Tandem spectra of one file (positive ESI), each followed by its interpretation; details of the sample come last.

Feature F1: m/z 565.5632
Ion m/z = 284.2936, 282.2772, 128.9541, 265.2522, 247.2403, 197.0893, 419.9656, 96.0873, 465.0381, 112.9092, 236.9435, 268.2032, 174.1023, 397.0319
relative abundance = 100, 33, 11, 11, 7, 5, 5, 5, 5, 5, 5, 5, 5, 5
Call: Tentative composition C36H73N2O2+. A better scan would help confirm this. Estimated probability 0.70. tR 29.4 min.
Peak assignments: 247.2403 = C18H31+ | 265.2522 = C18H33O+ | 282.2772 = C18H36NO+ | 284.2936 = C18H38NO+

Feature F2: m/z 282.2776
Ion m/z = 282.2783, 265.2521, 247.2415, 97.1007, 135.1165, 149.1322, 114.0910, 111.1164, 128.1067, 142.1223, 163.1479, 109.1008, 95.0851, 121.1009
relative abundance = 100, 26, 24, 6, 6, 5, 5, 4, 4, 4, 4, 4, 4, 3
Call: Tentatively the lipid FA 18:1 amide (C18H35NO, [M+H]+). Estimated probability 0.61. tR 29.5 min.
Peak assignments: 95.0851 = C7H11+ | 97.1007 = C7H13+ | 109.1008 = C8H13+ | 111.1164 = C8H15+ | 114.0910 = C6H12NO+ | 121.1009 = C9H13+ | 128.1067 = C7H14NO+ | 135.1165 = C10H15+ | 142.1223 = C8H16NO+ | 149.1322 = C11H17+ | 247.2415 = C18H31+ | 265.2521 = C18H33O+ | 282.2783 = C18H36NO+ (precursor)

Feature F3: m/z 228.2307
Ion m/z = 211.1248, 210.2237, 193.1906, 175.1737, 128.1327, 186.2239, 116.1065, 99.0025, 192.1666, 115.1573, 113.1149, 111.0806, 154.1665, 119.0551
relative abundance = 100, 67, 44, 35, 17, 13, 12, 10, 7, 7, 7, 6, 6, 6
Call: Tentative composition C14H30NO+. Much of the strong signal is not assigned to this ion. tR 29.5 min.

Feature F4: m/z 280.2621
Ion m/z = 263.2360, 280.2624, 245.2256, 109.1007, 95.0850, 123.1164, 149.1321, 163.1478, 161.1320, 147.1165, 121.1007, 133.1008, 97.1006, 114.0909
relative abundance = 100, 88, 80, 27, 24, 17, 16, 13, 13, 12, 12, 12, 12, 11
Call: Likely the lipid FA 18:2 amide (C18H33NO, [M+H]+). Estimated probability 0.76. tR 29.5 min.
Peak assignments: 95.0850 = C7H11+ | 97.1006 = C7H13+ | 109.1007 = C8H13+ | 114.0909 = C6H12NO+ | 121.1007 = C9H13+ | 123.1164 = C9H15+ | 133.1008 = C10H13+ | 147.1165 = C11H15+ | 149.1321 = C11H17+ | 163.1478 = C12H19+ | 245.2256 = C18H29+ | 263.2360 = C18H31O+ | 280.2624 = C18H34NO+ (precursor)

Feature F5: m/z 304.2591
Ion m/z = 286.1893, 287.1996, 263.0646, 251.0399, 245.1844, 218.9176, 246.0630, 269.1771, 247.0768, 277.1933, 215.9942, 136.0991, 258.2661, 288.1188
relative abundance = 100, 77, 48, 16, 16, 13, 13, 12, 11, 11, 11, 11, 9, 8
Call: Ion formula C18H35NNaO+; adduct and structure open. This ion alone may not settle the call. Much of the strong signal is not assigned to this ion. tR 29.6 min.

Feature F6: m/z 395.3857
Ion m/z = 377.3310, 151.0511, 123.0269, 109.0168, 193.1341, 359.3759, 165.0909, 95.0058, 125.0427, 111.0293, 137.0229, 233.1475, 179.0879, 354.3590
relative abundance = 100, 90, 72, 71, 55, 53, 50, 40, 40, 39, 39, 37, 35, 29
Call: Ion formula C26H51O2+; adduct and structure open. A better scan would help confirm this. Much of the strong signal is not assigned to this ion. tR 29.6 min.

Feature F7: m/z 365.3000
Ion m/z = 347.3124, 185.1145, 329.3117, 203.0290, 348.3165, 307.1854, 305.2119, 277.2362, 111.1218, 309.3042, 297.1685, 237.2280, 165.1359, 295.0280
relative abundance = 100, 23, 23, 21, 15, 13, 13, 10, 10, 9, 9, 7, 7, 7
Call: Tentative composition C21H42NaO3+. This ion alone may not settle the call. tR 29.6 min.

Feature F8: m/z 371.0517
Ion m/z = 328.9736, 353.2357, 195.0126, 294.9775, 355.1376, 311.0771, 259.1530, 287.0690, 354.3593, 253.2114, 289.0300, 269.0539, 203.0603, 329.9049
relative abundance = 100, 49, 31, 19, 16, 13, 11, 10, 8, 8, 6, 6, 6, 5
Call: Likely metal adduct ion. A better scan would help confirm this. Estimated probability 0.76. tR 29.8 min.

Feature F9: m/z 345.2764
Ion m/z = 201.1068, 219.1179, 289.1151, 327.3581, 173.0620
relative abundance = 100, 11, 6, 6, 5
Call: Ion formula C23H37O2+; adduct and structure open. A better scan would help confirm this. Much of the strong signal is not assigned to this ion. tR 30.1 min.

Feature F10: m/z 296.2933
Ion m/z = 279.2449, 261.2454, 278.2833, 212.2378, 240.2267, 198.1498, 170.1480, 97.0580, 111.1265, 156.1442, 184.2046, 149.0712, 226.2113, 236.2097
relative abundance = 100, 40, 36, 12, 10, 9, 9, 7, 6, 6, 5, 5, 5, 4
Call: Tentative composition C19H38NO+. tR 30.2 min.

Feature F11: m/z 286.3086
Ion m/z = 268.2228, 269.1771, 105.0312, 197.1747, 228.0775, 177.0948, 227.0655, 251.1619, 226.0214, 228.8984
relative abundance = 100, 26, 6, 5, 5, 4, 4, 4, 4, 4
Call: Tentative composition C18H40NO+. tR 30.4 min.

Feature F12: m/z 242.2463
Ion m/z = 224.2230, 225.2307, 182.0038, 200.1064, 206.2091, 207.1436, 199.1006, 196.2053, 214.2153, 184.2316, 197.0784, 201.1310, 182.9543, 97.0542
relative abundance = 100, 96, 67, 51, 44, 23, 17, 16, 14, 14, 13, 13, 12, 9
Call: Tentative composition C15H32NO+. Much of the strong signal is not assigned to this ion. tR 30.4 min.

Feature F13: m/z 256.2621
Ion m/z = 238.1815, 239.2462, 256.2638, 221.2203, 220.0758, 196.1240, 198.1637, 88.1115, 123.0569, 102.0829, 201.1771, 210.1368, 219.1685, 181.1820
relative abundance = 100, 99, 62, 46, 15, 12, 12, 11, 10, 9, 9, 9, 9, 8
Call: Tentative composition C16H34NO+. Much of the strong signal is not assigned to this ion. tR 30.5 min.

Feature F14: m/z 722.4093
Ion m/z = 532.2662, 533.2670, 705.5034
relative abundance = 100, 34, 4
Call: Tentatively Antioxidant TH-1790, Cc1cc(C(C)(C)C)c(O)c(C)c1Cn1c(=O)n(Cc2c(C)cc(C(C)(C)C)c(O)c2C)c(=O)n(Cc2c(C)cc(C(C)(C)C)c(O)c2C)c1=O (C42H57N3O6, [M+Na]+). Likely class: Benzene and substituted derivatives. A better scan would help confirm this. Estimated probability 0.53. tR 30.5 min.
Possible structures for C42H57N3O6 [M+Na]+ (probability): 53% Antioxidant TH-1790, Cc1cc(C(C)(C)C)c(O)c(C)c1Cn1c(=O)n(Cc2c(C)cc(C(C)(C)C)c(O)c2C)c(=O)n(Cc2c(C)cc(C(C)(C)C)c(O)c2C)c1=O | 3% CCc1cc(Cn2c(=O)n(Cc3cc(CC)c(O)c(C(C)(C)C)c3)c(=O)n(Cc3cc(CC)c(O)c(C(C)(C)C)c3)c2=O)cc(C(C)(C)C)c1O | 3% CC(C)c1cc(Cn2c(=O)n(Cc3cc(C(C)C)c(O)c(C(C)C)c3)c(=O)n(Cc3cc(C(C)C)c(O)c(C(C)C)c3)c2=O)cc(C(C)C)c1O | 41% not listed

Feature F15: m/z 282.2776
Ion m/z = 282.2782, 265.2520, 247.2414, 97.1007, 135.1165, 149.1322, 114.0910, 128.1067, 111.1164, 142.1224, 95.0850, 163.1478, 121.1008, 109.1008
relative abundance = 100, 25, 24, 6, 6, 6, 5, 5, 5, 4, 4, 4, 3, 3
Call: Tentatively the lipid FA 18:1 amide (C18H35NO, [M+H]+). Estimated probability 0.61. tR 30.6 min.
Peak assignments: 95.0850 = C7H11+ | 97.1007 = C7H13+ | 109.1008 = C8H13+ | 111.1164 = C8H15+ | 114.0910 = C6H12NO+ | 121.1008 = C9H13+ | 128.1067 = C7H14NO+ | 135.1165 = C10H15+ | 142.1224 = C8H16NO+ | 149.1322 = C11H17+ | 247.2414 = C18H31+ | 265.2520 = C18H33O+ | 282.2782 = C18H36NO+ (precursor)

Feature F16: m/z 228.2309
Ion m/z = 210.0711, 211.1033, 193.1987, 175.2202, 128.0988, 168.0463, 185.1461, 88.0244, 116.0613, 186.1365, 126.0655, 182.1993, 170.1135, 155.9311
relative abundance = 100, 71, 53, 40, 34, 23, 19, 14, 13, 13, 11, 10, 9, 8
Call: Tentative composition C14H30NO+. A better scan would help confirm this. Much of the strong signal is not assigned to this ion. tR 30.7 min.

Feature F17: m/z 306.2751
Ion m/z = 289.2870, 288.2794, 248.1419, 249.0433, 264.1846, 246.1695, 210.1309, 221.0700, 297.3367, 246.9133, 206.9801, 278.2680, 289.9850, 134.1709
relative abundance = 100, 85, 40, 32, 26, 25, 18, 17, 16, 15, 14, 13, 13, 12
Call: Tentative composition C18H37NNaO+. This ion alone may not settle the call. Much of the strong signal is not assigned to this ion. tR 30.7 min.

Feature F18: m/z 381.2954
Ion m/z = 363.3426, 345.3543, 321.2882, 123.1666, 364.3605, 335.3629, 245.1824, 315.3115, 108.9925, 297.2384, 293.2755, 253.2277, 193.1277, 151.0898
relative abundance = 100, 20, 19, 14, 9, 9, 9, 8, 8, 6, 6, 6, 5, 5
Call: Tentative composition C21H42NaO4+. This ion alone may not settle the call. Much of the strong signal is not assigned to this ion. tR 30.7 min.

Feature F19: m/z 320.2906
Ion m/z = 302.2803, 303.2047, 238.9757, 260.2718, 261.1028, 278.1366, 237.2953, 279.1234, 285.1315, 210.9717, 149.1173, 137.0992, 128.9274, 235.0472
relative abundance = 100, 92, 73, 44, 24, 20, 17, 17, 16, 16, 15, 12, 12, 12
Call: Ion formula C19H39NNaO+; adduct and structure open. This ion alone may not settle the call. Much of the strong signal is not assigned to this ion. tR 30.8 min.

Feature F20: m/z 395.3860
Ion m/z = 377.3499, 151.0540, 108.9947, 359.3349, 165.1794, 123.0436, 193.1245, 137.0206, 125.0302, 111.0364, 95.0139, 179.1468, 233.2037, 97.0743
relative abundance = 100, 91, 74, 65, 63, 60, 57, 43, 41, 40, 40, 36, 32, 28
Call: Ion formula C26H51O2+; adduct and structure open. A better scan would help confirm this. Much of the strong signal is not assigned to this ion. tR 30.8 min.

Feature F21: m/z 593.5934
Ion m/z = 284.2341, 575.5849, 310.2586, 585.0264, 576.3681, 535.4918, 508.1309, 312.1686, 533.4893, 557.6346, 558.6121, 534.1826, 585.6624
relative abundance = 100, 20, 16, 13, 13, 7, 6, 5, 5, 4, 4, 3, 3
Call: Tentative composition C38H77N2O2+. A better scan would help confirm this. Much of the strong signal is not assigned to this ion. tR 30.8 min.

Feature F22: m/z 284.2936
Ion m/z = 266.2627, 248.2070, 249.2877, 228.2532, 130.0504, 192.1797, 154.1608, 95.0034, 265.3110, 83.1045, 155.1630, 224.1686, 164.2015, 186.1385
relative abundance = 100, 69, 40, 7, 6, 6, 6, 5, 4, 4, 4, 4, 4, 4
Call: Tentative composition C18H38NO+. A better scan would help confirm this. tR 30.9 min.

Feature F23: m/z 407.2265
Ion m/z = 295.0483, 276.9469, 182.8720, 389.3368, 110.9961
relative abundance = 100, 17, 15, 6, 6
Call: Ion formula C20H39O4S2+; adduct and structure open. A better scan would help confirm this. Much of the strong signal is not assigned to this ion. tR 31.0 min.

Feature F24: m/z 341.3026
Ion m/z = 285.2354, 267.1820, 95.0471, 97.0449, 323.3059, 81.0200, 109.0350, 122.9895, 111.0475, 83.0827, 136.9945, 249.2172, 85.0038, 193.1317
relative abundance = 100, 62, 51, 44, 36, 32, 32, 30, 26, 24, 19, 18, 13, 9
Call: Ion formula C21H41O3+; adduct and structure open. A better scan would help confirm this. Much of the strong signal is not assigned to this ion. tR 31.1 min.

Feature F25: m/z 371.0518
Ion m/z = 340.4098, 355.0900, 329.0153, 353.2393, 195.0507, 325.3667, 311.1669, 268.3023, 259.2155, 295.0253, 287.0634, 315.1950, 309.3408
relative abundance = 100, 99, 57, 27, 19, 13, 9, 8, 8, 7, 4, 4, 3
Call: Likely metal adduct ion. A better scan would help confirm this. Estimated probability 0.76. tR 31.1 min.

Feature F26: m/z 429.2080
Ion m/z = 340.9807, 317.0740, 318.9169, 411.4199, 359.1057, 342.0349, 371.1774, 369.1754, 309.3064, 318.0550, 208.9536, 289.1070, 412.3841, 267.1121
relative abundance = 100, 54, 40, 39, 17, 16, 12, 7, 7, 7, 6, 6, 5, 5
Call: Ion formula C20H38NaO4S2+; adduct and structure open. This ion alone may not settle the call. Much of the strong signal is not assigned to this ion. tR 31.1 min.

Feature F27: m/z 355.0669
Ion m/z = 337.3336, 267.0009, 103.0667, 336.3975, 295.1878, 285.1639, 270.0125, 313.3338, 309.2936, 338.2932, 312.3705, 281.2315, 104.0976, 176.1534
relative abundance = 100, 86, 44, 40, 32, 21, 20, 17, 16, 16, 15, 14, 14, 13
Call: Likely siloxane background ion. A better scan would help confirm this. Estimated probability 0.93. tR 31.1 min.

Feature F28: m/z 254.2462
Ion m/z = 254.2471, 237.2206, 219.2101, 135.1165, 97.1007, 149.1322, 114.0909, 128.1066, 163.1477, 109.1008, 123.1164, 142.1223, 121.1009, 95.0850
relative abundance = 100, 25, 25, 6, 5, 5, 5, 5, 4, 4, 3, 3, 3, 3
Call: Tentatively the lipid FA 16:1 amide (C16H31NO, [M+H]+). Estimated probability 0.52. tR 31.2 min.
Peak assignments: 95.0850 = C7H11+ | 97.1007 = C7H13+ | 109.1008 = C8H13+ | 114.0909 = C6H12NO+ | 121.1009 = C9H13+ | 123.1164 = C9H15+ | 128.1066 = C7H14NO+ | 135.1165 = C10H15+ | 142.1223 = C8H16NO+ | 219.2101 = C16H27+ | 237.2206 = C16H29O+ | 254.2471 = C16H32NO+ (precursor)

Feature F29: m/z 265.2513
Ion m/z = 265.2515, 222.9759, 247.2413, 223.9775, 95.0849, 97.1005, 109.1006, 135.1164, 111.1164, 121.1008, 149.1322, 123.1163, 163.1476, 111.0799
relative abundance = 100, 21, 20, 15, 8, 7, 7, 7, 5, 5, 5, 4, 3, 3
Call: Ion formula C18H33O+; adduct and structure open. Likely class: Fatty Acyls. Estimated probability 1.00. tR 31.2 min.
Peak assignments: 95.0849 = C7H11+ | 97.1005 = C7H13+ | 109.1006 = C8H13+ | 111.0799 = C7H11O+ | 111.1164 = C8H15+ | 121.1008 = C9H13+ | 123.1163 = C9H15+ | 135.1164 = C10H15+ | 149.1322 = C11H17+ | 163.1476 = C12H19+ | 247.2413 = C18H31+ | 265.2515 = C18H33O+ (precursor)

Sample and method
Species: Homo sapiens
MS platform: LTQ Orbitrap Velos
Study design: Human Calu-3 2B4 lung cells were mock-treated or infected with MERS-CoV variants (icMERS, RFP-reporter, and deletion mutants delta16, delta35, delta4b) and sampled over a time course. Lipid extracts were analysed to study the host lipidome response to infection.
This injection: treatment: mock infection; method: lipidomics, positive mode; material: Calu-3 2B4 cells; time: 24 hours
Study: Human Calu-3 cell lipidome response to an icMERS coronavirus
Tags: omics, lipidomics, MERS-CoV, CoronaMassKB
